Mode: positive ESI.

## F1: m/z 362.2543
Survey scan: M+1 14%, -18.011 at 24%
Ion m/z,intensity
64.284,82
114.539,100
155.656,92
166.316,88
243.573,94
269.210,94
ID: Best ion formula, uncertain: C18H36NO6+. Another ion of the same compound would help confirm this. Much of the strong signal is not assigned to this ion. RT = 1.4 min Energy setting: 30.

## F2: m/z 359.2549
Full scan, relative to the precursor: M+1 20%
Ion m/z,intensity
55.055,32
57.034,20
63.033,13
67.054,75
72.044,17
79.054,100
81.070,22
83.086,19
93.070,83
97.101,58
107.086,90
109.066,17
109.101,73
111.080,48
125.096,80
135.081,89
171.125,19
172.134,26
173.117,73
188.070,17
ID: Candidate ion formulas, none certain: C18H35N2O5+, score 0.72. If right, neutral C18H34N2O5, [M+H]+. Assuming C18H35N2O5+: main product ions: 188.070 C11H10NO2+, 173.117 C9H17O3+, 172.134 C9H18NO2+, 135.081 C9H11O+, 125.096 C8H13O+, 111.080 C7H11O+, 109.101 C8H13+, 109.066 C7H9O+, 107.086 C8H11+, 97.101 C7H13+, 93.070 C7H9+, 83.086 C6H11+, 81.070 C6H9+, 79.054 C6H7+, 72.044 C3H6NO+, 67.054 C5H7+, 57.034 C3H5O+, 55.055 C4H7+. RT = 1.4 min Energy setting: 30.

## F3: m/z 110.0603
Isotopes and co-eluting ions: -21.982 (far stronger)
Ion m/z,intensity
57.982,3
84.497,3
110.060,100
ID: Ion formula C6H8NO+; adduct and structure open. Possibly formed in the source. RT = 1.4 min Energy setting: 30.

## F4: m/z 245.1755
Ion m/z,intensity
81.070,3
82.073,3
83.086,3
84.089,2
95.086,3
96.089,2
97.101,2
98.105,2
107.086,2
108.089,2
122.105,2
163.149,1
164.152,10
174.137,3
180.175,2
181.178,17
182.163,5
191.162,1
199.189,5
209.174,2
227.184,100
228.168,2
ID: Best ion formula, uncertain: C13H25O4+. Much of the strong signal is not assigned to this ion. The spectrum may be mixed. RT = 1.4 min Energy setting: 30.

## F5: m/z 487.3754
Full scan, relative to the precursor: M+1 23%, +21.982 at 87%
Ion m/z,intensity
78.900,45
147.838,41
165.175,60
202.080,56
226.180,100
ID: Best ion formula, uncertain: C26H51N2O6+. Much of the strong signal is not assigned to this ion. RT = 1.4 min Energy setting: 30.

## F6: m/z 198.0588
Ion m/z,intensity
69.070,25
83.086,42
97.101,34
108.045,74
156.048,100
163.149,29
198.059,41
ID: Best ion formula, uncertain: C9H12NO2S+. The spectrum may be mixed. RT = 1.4 min Energy setting: 30.
Fragment ions: 198.059 C9H12NO2S+ precursor; 156.048 C7H10NOS+ loss of C2H2O; 108.045 C6H6NO+ loss of C3H6OS; 83.086 C6H11+; 69.070 C5H9+

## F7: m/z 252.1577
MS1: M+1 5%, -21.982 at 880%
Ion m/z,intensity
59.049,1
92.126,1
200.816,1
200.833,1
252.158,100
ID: Ion formula C12H23NNaO3+; adduct and structure open. Another ion of the same compound would help confirm this. RT = 1.5 min Energy setting: 30.

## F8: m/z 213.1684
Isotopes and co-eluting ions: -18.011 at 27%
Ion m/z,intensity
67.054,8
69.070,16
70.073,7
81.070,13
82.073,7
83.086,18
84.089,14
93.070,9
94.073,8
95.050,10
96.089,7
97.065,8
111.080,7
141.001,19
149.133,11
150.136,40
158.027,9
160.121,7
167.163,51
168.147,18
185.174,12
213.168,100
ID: Precursor loses CO to 185.174, CH3NO to 168.147, CH2O2 to 167.163. Fragments with one fitting formula: 83.086 C6H11+, 81.070 C6H9+, 69.070 C5H9+, 67.054 C5H7+. RT = 1.5 min Energy setting: 30.

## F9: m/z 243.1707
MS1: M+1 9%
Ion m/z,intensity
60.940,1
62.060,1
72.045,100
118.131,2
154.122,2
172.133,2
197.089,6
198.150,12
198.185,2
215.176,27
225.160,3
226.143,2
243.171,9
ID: Best ion formula, uncertain: C12H23N2O3+. This scan alone may not settle the call. RT = 1.5 min Energy setting: 30.
Fragment ions: 243.171 C12H23N2O3+ precursor; 215.176 C11H23N2O2+ loss of CO; 198.150 C11H20NO2+ loss of CH3NO; 72.045 C3H6NO+

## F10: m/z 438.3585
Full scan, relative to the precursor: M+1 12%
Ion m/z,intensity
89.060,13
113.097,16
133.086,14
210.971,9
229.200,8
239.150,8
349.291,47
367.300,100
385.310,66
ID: Tentatively CCC(=O)CCC(C)C1CCC2C3C(O)CC4CC(O)CCC4(C)C3CC(O)C12C (C26H44O4, [M+NH4]+). RT = 1.5 min Energy setting: 30.
Chance of each structure for C26H44O4 [M+NH4]+: CCC(=O)CCC(C)C1CCC2C3C(O)CC4CC(O)CCC4(C)C3CC(O)C12C (52%); not listed (48%)
Fragment ions: 367.300 C26H39O+ loss of H9NO3; 349.291 C26H37+ loss of H11NO4; 113.097 C7H13O+

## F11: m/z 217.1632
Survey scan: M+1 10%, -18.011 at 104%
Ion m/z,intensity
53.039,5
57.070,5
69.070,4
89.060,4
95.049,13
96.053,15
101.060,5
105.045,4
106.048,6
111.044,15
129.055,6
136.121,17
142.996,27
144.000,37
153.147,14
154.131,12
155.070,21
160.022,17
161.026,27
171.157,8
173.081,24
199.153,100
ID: Precursor loses H2O to 199.153, CH2O2 + H2O to 153.147. Fragments with one fitting formula: 57.070 C4H9+. RT = 1.5 min Energy setting: 30.

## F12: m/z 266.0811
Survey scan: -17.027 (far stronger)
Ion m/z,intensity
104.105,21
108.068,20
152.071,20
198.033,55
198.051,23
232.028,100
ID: Ion formula C8H16N3O5S+; adduct and structure open. Another ion of the same compound would help confirm this. Much of the strong signal is not assigned to this ion. RT = 1.5 min Energy setting: 30.

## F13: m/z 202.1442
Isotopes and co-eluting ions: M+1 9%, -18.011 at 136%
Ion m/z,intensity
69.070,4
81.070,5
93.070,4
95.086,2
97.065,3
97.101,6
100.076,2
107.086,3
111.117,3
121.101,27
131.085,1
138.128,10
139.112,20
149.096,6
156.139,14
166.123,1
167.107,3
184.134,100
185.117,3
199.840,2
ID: Tentatively 10-amino-10-oxodecanoic acid, NC(=O)CCCCCCCCC(=O)O (C10H19NO3, [M+H]+). RT = 1.5 min Energy setting: 30.
Chance of each structure for C10H19NO3 [M+H]+: 10-amino-10-oxodecanoic acid, NC(=O)CCCCCCCCC(=O)O (62%); 8-amino-3,6-dimethyl-8-oxooctanoic acid, CC(CCC(C)CC(=O)O)CC(N)=O (8%); not listed (30%)
Fragment ions: 184.134 C10H18NO2+ loss of H2O; 156.139 C9H18NO+ loss of CH2O2; 149.096 C10H13O+ loss of 2 H2O + NH3; 139.112 C9H15O+ loss of CH5NO2; 138.128 C9H16N+ loss of CH2O2 + H2O; 121.101 C9H13+ loss of CH7NO3; 97.101 C7H13+; 81.070 C6H9+; 69.070 C5H9+

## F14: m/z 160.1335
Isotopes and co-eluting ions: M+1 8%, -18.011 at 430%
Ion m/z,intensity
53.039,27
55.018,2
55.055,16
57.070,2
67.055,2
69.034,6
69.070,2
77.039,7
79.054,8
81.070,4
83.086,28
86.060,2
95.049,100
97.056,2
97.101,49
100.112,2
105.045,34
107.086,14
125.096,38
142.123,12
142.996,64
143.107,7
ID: Ion formula C8H18NO2+; adduct and structure open. Much of the strong signal is not assigned to this ion. RT = 1.5 min Energy setting: 30.

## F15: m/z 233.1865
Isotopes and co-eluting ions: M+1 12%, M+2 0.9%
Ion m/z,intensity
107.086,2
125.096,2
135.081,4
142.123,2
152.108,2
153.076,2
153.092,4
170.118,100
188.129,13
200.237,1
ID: C11H25N2O3+; most likely C11H21NO3 as [M+NH4]+. No structure assigned. RT = 1.5 min Energy setting: 30.
Chance of each structure for C11H21NO3 [M+NH4]+: CN(C)C(=O)CCCCCCCC(=O)O (in silico) (8%); ethyl 9-amino-9-oxononanoate, CCOC(=O)CCCCCCCC(N)=O (6%); not listed (86%)
Fragment ions: 188.129 C9H18NO3+ loss of C2H7N; 170.118 C9H16NO2+ loss of C2H9NO

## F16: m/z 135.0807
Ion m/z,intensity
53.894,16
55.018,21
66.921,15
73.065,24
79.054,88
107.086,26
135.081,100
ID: C9H11O+; most likely C9H10O as [M+H]+. No structure assigned. The spectrum may be mixed. RT = 1.6 min Energy setting: 30.
Chance of each structure for C9H10O [M+H]+: 4-Ethylbenzaldehyde, CCc1ccc(C=O)cc1 (30%); 2-Phenylpropanal, CC(C=O)c1ccccc1 (13%); not listed (57%)
Fragment ions: 135.081 C9H11O+ precursor; 107.086 C8H11+ loss of CO; 79.054 C6H7+ loss of C3H4O; 55.018 C3H3O+ loss of C6H8

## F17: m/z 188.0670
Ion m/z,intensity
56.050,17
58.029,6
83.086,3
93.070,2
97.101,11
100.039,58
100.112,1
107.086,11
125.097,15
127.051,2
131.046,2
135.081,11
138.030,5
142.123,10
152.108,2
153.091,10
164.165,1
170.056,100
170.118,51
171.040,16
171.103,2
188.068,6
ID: Best ion formula, uncertain: C6H10N3O4+. This spectrum alone may not be enough to confirm it. The spectrum may be mixed. RT = 1.6 min Energy setting: 30.
Fragment ions: 188.068 C6H10N3O4+ precursor; 171.040 C6H7N2O4+ loss of NH3; 170.056 C6H8N3O3+ loss of H2O; 138.030 C5H4N3O2+ loss of CH6O2; 100.039 C4H6NO2+ loss of C2H4N2O2; 58.029 C2H4NO+; 56.050 C3H6N+

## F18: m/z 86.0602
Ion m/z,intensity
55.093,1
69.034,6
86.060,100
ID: Ion formula C4H8NO+; adduct and structure open. This scan alone may not settle the call. RT = 1.6 min Energy setting: 30.
Fragment ions: 86.060 C4H8NO+ precursor; 69.034 C4H5O+ loss of NH3

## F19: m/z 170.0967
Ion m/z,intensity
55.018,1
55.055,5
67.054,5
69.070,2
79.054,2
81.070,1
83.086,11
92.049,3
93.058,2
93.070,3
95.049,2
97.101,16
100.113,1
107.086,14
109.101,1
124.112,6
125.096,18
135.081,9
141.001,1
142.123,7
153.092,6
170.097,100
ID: Best ion formula, uncertain: C12H12N+. This scan alone may not settle the call. The spectrum may be mixed. RT = 1.6 min Energy setting: 30.

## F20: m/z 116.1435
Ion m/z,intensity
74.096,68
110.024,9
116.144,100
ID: C7H18N+; most likely C7H17N as [M+H]+. No structure assigned. Likely class: Organonitrogen compounds. This scan alone may not settle the call. RT = 1.6 min Energy setting: 30.
Chance of each structure for C7H17N [M+H]+: CCCN(CC)CC (22%); 3,4-dimethylpentan-2-amine, CC(C)C(C)C(C)N (9%); N-methyl-N-propan-2-ylpropan-2-amine, CC(C)N(C)C(C)C (4%); N-methyl-N-propan-2-ylpropan-1-amine, CCCN(C)C(C)C (4%); N-methyl-N-propylpropan-1-amine, CCCN(C)CCC (3%); not listed (58%)
Fragment ions: 116.144 C7H18N+ precursor; 74.096 C4H12N+ loss of C3H6

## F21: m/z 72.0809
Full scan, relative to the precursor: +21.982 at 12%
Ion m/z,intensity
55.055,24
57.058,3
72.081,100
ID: Ion formula C4H10N+; adduct and structure open. RT = 1.6 min Energy setting: 30.
Fragment ions: 72.081 C4H10N+ precursor; 55.055 C4H7+ loss of NH3

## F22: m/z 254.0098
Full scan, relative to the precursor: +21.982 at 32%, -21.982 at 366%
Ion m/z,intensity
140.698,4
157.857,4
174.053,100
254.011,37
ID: [M+Na]+ of C8H9NO5S, probably Paracetamol sulfate, CC(=O)Nc1ccc(OS(=O)(=O)O)cc1. Another ion of the same compound would help confirm this. RT = 1.6 min Energy setting: 30.
Fragment ions: 254.011 C8H9NNaO5S+ precursor; 174.053 C8H9NNaO2+ loss of SO3

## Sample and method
Source: Homo sapiens
Acquired on: Thermo Q Exactive Plus Orbitrap
Method: HILIC, positive mode
Material: jejunum lumen supernatant
Time: time point 20
Sample metadata: factor: Time point 20
Project: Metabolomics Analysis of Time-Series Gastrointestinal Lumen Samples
